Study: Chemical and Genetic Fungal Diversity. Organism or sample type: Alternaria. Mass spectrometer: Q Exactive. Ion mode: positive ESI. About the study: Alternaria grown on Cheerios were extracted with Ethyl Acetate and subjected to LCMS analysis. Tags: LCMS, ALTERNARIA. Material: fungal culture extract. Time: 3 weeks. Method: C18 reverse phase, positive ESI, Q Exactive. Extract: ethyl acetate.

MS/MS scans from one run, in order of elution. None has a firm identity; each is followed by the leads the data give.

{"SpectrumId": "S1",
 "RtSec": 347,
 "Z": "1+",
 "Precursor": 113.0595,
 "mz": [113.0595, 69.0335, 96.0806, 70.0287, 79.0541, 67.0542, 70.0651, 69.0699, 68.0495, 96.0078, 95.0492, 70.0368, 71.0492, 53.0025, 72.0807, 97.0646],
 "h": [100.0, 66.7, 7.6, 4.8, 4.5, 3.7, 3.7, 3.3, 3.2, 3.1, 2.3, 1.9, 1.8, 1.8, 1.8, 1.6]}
Tentatively (Hydroxyethyl)methacrylate, C=C(C)C(=O)OCCO (C6H10O3, [M+H-H2O]+). Estimated probability 0.67.
Possible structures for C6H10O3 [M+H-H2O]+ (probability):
  0.67 (Hydroxyethyl)methacrylate, C=C(C)C(=O)OCCO
  0.33 none of these
Peak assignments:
  113.0595 = C6H9O2+ (precursor)
  69.0699 = C5H9+ (loss of CO2)
  69.0335 = C4H5O+ (loss of C2H4O)
  67.0542 = C5H7+ (loss of CH2O2)

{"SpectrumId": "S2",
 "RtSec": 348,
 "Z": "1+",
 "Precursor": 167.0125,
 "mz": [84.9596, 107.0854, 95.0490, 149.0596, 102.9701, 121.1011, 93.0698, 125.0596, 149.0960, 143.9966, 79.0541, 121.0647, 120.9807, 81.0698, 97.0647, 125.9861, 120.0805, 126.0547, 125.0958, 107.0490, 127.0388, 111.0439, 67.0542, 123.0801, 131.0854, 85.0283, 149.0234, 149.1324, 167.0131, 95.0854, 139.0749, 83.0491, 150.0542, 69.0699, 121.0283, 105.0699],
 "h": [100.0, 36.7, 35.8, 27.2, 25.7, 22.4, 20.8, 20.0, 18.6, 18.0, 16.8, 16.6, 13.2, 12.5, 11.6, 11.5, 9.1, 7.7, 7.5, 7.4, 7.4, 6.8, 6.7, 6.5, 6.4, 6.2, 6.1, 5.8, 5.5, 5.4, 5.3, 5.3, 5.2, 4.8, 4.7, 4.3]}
Likely calcium adduct ion: CaC5H7N2O2+. Estimated probability 0.54.

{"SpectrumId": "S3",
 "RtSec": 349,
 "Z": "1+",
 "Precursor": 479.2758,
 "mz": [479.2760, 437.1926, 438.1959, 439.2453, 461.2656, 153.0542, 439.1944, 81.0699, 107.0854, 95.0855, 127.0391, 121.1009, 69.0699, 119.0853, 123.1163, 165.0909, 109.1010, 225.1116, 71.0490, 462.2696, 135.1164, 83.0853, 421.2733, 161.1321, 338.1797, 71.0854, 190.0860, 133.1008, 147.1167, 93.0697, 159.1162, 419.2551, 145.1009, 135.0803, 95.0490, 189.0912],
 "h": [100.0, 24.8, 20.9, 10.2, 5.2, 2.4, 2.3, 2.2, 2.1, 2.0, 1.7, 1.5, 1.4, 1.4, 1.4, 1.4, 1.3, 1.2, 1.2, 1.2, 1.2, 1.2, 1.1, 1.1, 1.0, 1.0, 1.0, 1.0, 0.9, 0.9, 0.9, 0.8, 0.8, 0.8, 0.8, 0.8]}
Ion formula C28H40NaO5+; adduct and structure open. Another ion of the same compound would help confirm this.

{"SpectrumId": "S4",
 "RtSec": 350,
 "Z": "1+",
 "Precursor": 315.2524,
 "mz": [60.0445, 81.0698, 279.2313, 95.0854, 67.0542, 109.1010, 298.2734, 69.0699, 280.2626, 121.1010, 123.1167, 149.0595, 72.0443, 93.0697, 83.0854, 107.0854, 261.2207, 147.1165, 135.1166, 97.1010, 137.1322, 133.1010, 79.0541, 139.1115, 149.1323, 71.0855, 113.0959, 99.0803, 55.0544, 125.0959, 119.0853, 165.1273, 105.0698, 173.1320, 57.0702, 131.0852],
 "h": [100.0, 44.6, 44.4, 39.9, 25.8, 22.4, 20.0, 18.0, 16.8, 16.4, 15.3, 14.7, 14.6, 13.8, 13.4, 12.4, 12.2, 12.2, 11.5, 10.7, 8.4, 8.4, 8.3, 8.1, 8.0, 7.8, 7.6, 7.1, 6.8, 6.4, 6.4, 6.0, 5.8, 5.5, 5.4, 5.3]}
Ion formula C18H35O4+; adduct and structure open. Estimated probability 1.00.
Peak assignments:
  279.2313 = C18H31O2+ (loss of 2 H2O)
  261.2207 = C18H29O+ (loss of 3 H2O)
  173.1320 = C13H17+ (loss of C5H18O4)
  165.1273 = C11H17O+ (loss of C7H18O3)
  149.1323 = C11H17+ (loss of C7H18O4)
  147.1165 = C11H15+ (loss of C7H20O4)
  139.1115 = C9H15O+ (loss of C9H20O3)
  137.1322 = C10H17+ (loss of C8H18O4)
  135.1166 = C10H15+ (loss of C8H20O4)
  133.1010 = C10H13+ (loss of C8H22O4)
  131.0852 = C10H11+ (loss of C8H24O4)
  125.0959 = C8H13O+ (loss of C10H22O3)
  123.1167 = C9H15+ (loss of C9H20O4)
  119.0853 = C9H11+ (loss of C9H24O4)
  113.0959 = C7H13O+
  109.1010 = C8H13+
  107.0854 = C8H11+
  105.0698 = C8H9+
  99.0803 = C6H11O+
  97.1010 = C7H13+
  95.0854 = C7H11+
  93.0697 = C7H9+
  83.0854 = C6H11+
  81.0698 = C6H9+
  79.0541 = C6H7+
  71.0855 = C5H11+
  69.0699 = C5H9+
  67.0542 = C5H7+
  57.0702 = C4H9+
  55.0544 = C4H7+

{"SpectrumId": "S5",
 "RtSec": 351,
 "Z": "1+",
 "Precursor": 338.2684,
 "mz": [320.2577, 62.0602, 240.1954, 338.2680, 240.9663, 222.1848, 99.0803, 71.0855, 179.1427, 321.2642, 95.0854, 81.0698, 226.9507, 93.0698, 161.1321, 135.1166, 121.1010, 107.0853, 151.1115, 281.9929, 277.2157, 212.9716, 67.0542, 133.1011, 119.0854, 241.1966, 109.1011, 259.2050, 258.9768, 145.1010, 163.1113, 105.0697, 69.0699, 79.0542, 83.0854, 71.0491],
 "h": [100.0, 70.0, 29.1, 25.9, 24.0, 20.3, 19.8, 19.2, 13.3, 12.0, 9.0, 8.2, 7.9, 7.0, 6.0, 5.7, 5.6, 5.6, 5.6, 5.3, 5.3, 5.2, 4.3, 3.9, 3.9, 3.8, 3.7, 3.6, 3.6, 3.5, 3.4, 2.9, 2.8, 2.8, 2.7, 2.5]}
Likely the lipid NAE 18:3;O (C20H35NO3, [M+H]+). Estimated probability 0.82.
Peak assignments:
  338.2680 = C20H36NO3+ (precursor)
  320.2577 = C20H34NO2+ (loss of H2O)
  277.2157 = C18H29O2+ (loss of C2H7NO)
  240.1954 = C14H26NO2+ (loss of C6H10O)
  222.1848 = C14H24NO+ (loss of C6H12O2)
  179.1427 = C12H19O+ (loss of C8H17NO2)
  161.1321 = C12H17+ (loss of C8H19NO3)
  151.1115 = C10H15O+ (loss of C10H21NO2)
  135.1166 = C10H15+
  107.0853 = C8H11+
  99.0803 = C6H11O+
  95.0854 = C7H11+
  93.0698 = C7H9+
  81.0698 = C6H9+
  71.0855 = C5H11+
  67.0542 = C5H7+
  62.0602 = C2H8NO+

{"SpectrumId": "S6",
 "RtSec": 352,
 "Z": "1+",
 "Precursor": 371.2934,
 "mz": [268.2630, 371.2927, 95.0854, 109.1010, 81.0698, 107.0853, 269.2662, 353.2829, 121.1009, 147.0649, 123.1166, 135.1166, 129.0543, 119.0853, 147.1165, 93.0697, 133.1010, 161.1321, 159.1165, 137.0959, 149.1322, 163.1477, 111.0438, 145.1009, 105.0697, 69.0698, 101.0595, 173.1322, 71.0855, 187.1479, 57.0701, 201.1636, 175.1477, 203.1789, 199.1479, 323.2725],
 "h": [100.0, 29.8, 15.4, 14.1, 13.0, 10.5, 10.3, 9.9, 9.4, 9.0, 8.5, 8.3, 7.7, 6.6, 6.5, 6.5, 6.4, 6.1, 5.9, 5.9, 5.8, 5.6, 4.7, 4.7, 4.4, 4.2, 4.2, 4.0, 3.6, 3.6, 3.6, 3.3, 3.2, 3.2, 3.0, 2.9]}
Ion formula C25H39O2+; adduct and structure open.

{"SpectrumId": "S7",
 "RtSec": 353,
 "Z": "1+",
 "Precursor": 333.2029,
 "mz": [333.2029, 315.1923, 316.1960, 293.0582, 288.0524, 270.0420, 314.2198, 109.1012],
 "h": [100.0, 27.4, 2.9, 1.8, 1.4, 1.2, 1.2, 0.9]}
C18H30NaO4+; most likely C18H30O4 as [M+Na]+. No structure assigned. Estimated probability 0.88.
Peak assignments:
  333.2029 = C18H30NaO4+ (precursor)
  315.1923 = C18H28NaO3+ (loss of H2O)

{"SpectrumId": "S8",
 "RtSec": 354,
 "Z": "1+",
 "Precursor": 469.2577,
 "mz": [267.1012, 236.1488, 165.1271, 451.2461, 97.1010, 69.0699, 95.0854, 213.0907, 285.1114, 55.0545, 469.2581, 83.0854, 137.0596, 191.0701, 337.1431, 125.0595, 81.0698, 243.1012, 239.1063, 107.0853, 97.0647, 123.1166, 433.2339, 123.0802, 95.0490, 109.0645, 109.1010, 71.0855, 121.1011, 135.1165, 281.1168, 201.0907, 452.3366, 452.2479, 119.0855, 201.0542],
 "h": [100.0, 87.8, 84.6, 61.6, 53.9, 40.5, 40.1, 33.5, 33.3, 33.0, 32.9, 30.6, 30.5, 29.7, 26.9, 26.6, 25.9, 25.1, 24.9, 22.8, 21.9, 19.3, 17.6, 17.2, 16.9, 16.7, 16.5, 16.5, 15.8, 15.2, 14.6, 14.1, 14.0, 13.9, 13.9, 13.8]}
Best ion formula, uncertain: C28H37O6+. This scan alone may not settle the call. Estimated probability 0.89.
Peak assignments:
  469.2581 = C28H37O6+ (precursor)
  451.2461 = C28H35O5+ (loss of H2O)
  337.1431 = C21H21O4+ (loss of C7H16O2)
  285.1114 = C17H17O4+ (loss of C11H20O2)
  281.1168 = C18H17O3+ (loss of C10H20O3)
  267.1012 = C17H15O3+
  243.1012 = C15H15O3+
  239.1063 = C16H15O2+
  213.0907 = C14H13O2+
  201.0907 = C13H13O2+
  201.0542 = C12H9O3+
  191.0701 = C11H11O3+
  165.1271 = C11H17O+
  137.0596 = C8H9O2+
  135.1165 = C10H15+
  125.0595 = C7H9O2+
  123.1166 = C9H15+
  123.0802 = C8H11O+
  119.0855 = C9H11+
  109.1010 = C8H13+
  109.0645 = C7H9O+
  107.0853 = C8H11+
  97.1010 = C7H13+
  97.0647 = C6H9O+
  95.0854 = C7H11+
  95.0490 = C6H7O+
  83.0854 = C6H11+
  81.0698 = C6H9+
  71.0855 = C5H11+
  69.0699 = C5H9+
  55.0545 = C4H7+

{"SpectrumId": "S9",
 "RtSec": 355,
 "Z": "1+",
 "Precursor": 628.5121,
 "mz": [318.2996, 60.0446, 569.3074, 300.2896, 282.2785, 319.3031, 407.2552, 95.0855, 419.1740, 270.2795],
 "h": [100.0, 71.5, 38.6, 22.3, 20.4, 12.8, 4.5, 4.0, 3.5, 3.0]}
A weak lead: Cer 36:2;O6, C36H69NO7, [M+H]+. Estimated probability 0.59.
Peak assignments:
  318.2996 = C18H40NO3+
  300.2896 = C18H38NO2+
  282.2785 = C18H36NO+
  95.0855 = C7H11+
  60.0446 = C2H6NO+

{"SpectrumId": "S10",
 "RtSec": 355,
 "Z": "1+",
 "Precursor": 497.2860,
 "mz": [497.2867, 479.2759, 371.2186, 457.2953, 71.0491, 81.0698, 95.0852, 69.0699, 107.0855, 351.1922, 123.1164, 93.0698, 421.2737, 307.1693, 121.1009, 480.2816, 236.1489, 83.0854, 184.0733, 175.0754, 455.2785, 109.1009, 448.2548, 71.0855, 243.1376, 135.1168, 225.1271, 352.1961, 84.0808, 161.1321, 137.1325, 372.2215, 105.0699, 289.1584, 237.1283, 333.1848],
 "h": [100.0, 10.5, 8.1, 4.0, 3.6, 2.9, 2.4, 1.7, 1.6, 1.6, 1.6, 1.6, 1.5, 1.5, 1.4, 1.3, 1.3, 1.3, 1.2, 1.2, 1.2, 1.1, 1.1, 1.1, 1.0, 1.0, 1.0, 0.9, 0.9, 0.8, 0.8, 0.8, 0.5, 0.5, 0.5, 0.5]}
Best ion formula, uncertain: C28H42NaO6+. Estimated probability 0.80.
Peak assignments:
  497.2867 = C28H42NaO6+ (precursor)
  479.2759 = C28H40NaO5+ (loss of H2O)
  457.2953 = C28H41O5+ (loss of HNaO)
  455.2785 = C28H39O5+ (loss of H3NaO)
  421.2737 = C28H37O3+ (loss of H5NaO3)
  371.2186 = C21H32NaO4+ (loss of C7H10O2)
  351.1922 = C21H28NaO3+ (loss of C7H14O3)
  243.1376 = C16H19O2+
  225.1271 = C16H17O+
  184.0733 = C9H12O4+•
  175.0754 = C11H11O2+
  161.1321 = C12H17+
  137.1325 = C10H17+
  135.1168 = C10H15+
  123.1164 = C9H15+
  109.1009 = C8H13+
  107.0855 = C8H11+
  105.0699 = C8H9+
  95.0852 = C7H11+
  93.0698 = C7H9+
  83.0854 = C6H11+
  81.0698 = C6H9+
  71.0855 = C5H11+
  71.0491 = C4H7O+
  69.0699 = C5H9+

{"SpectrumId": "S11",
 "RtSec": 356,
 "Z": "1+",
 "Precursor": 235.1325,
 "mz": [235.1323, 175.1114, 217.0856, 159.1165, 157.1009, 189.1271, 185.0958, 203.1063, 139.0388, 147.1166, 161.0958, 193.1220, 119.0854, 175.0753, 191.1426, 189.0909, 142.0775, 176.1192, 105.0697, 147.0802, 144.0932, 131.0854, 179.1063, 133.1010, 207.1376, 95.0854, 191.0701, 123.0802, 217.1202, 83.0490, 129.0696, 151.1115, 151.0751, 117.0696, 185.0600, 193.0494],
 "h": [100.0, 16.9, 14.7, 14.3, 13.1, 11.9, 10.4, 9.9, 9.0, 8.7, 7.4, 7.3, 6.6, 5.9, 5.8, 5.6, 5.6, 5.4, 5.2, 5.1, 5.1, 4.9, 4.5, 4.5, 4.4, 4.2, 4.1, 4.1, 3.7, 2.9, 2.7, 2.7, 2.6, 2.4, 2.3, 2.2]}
C14H19O3+; most likely C14H18O3 as [M+H]+. No structure assigned. Class: Pyrans. Estimated probability 0.90.
Possible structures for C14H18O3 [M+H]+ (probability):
  0.28 Phomenin B, CC=C(C)C=C(C)c1cc(OC)c(C)c(=O)o1
  0.14 CC=C(C)C=C(C)c1oc(=O)cc(OC)c1C
  0.04 CCC=C(C)C=Cc1cc(OC)c(C)c(=O)o1
  0.54 none of these
Peak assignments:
  235.1323 = C14H19O3+ (precursor)
  207.1376 = C13H19O2+ (loss of CO)
  203.1063 = C13H15O2+ (loss of CH4O)
  193.1220 = C12H17O2+ (loss of C2H2O)
  191.1426 = C13H19O+ (loss of CO2)
  191.0701 = C11H11O3+ (loss of C3H8)
  189.1271 = C13H17O+ (loss of CH2O2)
  189.0909 = C12H13O2+ (loss of C2H6O)
  185.0958 = C13H13O+ (loss of CH6O2)
  179.1063 = C11H15O2+ (loss of C3H4O)
  176.1192 = C12H16O+•
  175.1114 = C12H15O+ (loss of C2H4O2)
  175.0753 = C11H11O2+ (loss of C3H8O)
  161.0958 = C11H13O+ (loss of C3H6O2)
  159.1165 = C12H15+ (loss of C2H4O3)
  157.1009 = C12H13+ (loss of C2H6O3)
  151.1115 = C10H15O+ (loss of C4H4O2)
  151.0751 = C9H11O2+ (loss of C5H8O)
  147.1166 = C11H15+ (loss of C3H4O3)
  147.0802 = C10H11O+ (loss of C4H8O2)
  144.0932 = C11H12+•
  142.0775 = C11H10+•
  139.0388 = C7H7O3+ (loss of C7H12)
  133.1010 = C10H13+ (loss of C4H6O3)
  131.0854 = C10H11+ (loss of C4H8O3)
  129.0696 = C10H9+ (loss of C4H10O3)
  123.0802 = C8H11O+ (loss of C6H8O2)
  119.0854 = C9H11+ (loss of C5H8O3)
  117.0696 = C9H9+ (loss of C5H10O3)
  105.0697 = C8H9+ (loss of C6H10O3)
  95.0854 = C7H11+ (loss of C7H8O3)
  83.0490 = C5H7O+ (loss of C9H12O2)

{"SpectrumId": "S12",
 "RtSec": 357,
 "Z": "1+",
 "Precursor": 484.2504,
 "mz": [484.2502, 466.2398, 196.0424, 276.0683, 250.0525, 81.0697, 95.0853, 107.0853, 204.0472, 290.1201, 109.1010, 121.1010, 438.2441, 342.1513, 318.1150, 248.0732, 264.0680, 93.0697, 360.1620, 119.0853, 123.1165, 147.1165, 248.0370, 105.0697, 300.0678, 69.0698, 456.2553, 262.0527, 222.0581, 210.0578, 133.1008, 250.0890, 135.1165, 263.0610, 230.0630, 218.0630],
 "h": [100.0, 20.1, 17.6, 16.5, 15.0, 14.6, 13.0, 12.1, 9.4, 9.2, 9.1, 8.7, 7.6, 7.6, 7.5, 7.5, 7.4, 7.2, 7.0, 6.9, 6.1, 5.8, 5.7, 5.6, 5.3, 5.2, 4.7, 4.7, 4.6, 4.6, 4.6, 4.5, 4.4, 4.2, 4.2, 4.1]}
Best ion formula, uncertain: C28H38NO4S+. Estimated probability 0.76.
Peak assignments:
  484.2502 = C28H38NO4S+ (precursor)
  466.2398 = C28H36NO3S+ (loss of H2O)
  456.2553 = C27H38NO3S+ (loss of CO)
  438.2441 = C27H36NO2S+ (loss of CH2O2)
  360.1620 = C20H26NO3S+ (loss of C8H12O)
  342.1513 = C20H24NO2S+ (loss of C8H14O2)
  318.1150 = C17H20NO3S+ (loss of C11H18O)
  300.0678 = C16H14NO3S+ (loss of C12H24O)
  290.1201 = C16H20NO2S+ (loss of C12H18O2)
  276.0683 = C14H14NO3S+
  264.0680 = C13H14NO3S+
  263.0610 = C13H13NO3S+•
  262.0527 = C13H12NO3S+
  250.0890 = C13H16NO2S+
  250.0525 = C12H12NO3S+
  248.0732 = C13H14NO2S+
  248.0370 = C12H10NO3S+
  230.0630 = C13H12NOS+
  222.0581 = C11H12NO2S+
  218.0630 = C12H12NOS+
  210.0578 = C10H12NO2S+
  204.0472 = C11H10NOS+
  196.0424 = C9H10NO2S+
  147.1165 = C11H15+
  135.1165 = C10H15+
  133.1008 = C10H13+
  123.1165 = C9H15+
  119.0853 = C9H11+
  109.1010 = C8H13+
  107.0853 = C8H11+
  105.0697 = C8H9+
  95.0853 = C7H11+
  93.0697 = C7H9+
  81.0697 = C6H9+
  69.0698 = C5H9+

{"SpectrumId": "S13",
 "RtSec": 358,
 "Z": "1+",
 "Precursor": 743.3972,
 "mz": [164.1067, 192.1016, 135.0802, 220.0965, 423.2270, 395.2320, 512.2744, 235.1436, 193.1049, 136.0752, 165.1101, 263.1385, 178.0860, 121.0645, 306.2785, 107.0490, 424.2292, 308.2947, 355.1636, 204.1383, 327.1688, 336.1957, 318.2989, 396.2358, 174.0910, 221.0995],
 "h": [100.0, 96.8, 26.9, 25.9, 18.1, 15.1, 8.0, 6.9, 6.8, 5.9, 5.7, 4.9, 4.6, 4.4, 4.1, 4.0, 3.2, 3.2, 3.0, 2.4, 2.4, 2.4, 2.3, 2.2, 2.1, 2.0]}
Best ion formula, uncertain: C42H55N4O8+. Estimated probability 0.78.
Peak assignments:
  512.2744 = C28H38N3O6+
  423.2270 = C25H31N2O4+
  395.2320 = C24H31N2O3+
  306.2785 = C20H36NO+
  263.1385 = C14H19N2O3+
  235.1436 = C13H19N2O2+
  220.0965 = C12H14NO3+
  192.1016 = C11H14NO2+
  178.0860 = C10H12NO2+
  164.1067 = C10H14NO+
  136.0752 = C8H10NO+
  135.0802 = C9H11O+
  121.0645 = C8H9O+

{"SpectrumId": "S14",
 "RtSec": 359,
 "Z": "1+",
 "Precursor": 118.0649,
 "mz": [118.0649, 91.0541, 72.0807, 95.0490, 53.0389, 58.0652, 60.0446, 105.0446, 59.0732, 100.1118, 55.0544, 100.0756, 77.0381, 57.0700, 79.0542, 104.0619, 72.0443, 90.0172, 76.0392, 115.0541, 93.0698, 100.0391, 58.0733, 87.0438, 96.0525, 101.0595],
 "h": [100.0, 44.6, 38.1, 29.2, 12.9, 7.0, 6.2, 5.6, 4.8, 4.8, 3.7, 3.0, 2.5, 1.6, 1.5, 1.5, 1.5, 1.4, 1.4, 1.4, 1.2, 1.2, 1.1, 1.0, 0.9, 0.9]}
Best ion formula, uncertain: C8H8N+.

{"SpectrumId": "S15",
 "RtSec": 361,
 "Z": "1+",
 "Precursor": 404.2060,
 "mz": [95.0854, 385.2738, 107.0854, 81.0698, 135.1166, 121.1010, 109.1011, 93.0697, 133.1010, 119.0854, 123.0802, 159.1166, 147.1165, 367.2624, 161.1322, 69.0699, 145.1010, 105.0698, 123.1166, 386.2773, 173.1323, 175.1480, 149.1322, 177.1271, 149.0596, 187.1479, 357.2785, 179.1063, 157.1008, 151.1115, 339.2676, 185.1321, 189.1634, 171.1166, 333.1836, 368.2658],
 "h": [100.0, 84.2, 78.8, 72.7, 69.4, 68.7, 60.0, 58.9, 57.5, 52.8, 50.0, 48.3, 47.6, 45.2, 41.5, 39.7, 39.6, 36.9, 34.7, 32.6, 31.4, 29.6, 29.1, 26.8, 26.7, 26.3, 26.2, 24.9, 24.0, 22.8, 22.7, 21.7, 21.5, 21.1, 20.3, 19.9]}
C22H30NO6+; most likely C22H26O6 as [M+NH4]+. No structure assigned. Estimated probability 0.75.
Peak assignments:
  189.1634 = C14H21+
  187.1479 = C14H19+
  185.1321 = C14H17+
  179.1063 = C11H15O2+
  177.1271 = C12H17O+
  175.1480 = C13H19+
  173.1323 = C13H17+
  171.1166 = C13H15+
  161.1322 = C12H17+
  159.1166 = C12H15+
  157.1008 = C12H13+
  151.1115 = C10H15O+
  149.1322 = C11H17+
  149.0596 = C9H9O2+
  147.1165 = C11H15+
  145.1010 = C11H13+
  135.1166 = C10H15+
  133.1010 = C10H13+
  123.1166 = C9H15+
  123.0802 = C8H11O+
  119.0854 = C9H11+
  109.1011 = C8H13+
  107.0854 = C8H11+
  105.0698 = C8H9+
  95.0854 = C7H11+
  93.0697 = C7H9+
  81.0698 = C6H9+
  69.0699 = C5H9+

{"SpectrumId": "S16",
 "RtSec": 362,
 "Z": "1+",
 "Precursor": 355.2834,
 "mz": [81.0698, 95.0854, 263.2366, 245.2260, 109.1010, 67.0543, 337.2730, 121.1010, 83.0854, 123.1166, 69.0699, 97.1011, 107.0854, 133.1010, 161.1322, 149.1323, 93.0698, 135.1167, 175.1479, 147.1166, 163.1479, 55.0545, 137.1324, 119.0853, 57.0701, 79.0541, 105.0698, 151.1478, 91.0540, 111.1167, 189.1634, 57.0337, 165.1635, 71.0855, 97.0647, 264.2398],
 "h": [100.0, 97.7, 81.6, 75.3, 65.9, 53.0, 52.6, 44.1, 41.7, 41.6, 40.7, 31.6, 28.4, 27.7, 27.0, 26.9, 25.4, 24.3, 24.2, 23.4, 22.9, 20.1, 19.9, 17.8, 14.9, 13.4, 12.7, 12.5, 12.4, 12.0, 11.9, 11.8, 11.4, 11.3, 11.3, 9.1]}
C21H39O4+; most likely C21H38O4 as [M+H]+. No structure assigned. Estimated probability 0.97.
Peak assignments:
  337.2730 = C21H37O3+ (loss of H2O)
  263.2366 = C18H31O+ (loss of C3H8O3)
  245.2260 = C18H29+ (loss of C3H10O4)
  189.1634 = C14H21+ (loss of C7H18O4)
  175.1479 = C13H19+ (loss of C8H20O4)
  165.1635 = C12H21+ (loss of C9H18O4)
  163.1479 = C12H19+ (loss of C9H20O4)
  161.1322 = C12H17+ (loss of C9H22O4)
  151.1478 = C11H19+
  149.1323 = C11H17+
  147.1166 = C11H15+
  137.1324 = C10H17+
  135.1167 = C10H15+
  133.1010 = C10H13+
  123.1166 = C9H15+
  119.0853 = C9H11+
  111.1167 = C8H15+
  109.1010 = C8H13+
  107.0854 = C8H11+
  105.0698 = C8H9+
  97.1011 = C7H13+
  97.0647 = C6H9O+
  95.0854 = C7H11+
  93.0698 = C7H9+
  91.0540 = C7H7+
  83.0854 = C6H11+
  81.0698 = C6H9+
  79.0541 = C6H7+
  71.0855 = C5H11+
  69.0699 = C5H9+
  67.0543 = C5H7+
  57.0701 = C4H9+
  57.0337 = C3H5O+
  55.0545 = C4H7+
